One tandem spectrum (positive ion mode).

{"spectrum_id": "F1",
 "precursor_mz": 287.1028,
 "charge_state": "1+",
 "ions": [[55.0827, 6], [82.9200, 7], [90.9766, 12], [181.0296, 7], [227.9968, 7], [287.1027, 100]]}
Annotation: Tentative composition C15H20KO3+. Another ion of the same compound would help confirm this. Observed at 184 s.

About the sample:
Organism: Homo sapiens
Preparation in this study: Cell extracts analysed by UPLC (ACQUITY I-Class) coupled to Q Exactive HRMS/MS in positive ionisation mode; apolar metabolites focused.
Treatment: parthenolide
Material: cancer cell extract
Method: positive mode LC-MS, Q Exactive
Project: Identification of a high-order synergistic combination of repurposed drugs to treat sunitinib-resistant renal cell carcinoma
Tags: cancer cells
Accession: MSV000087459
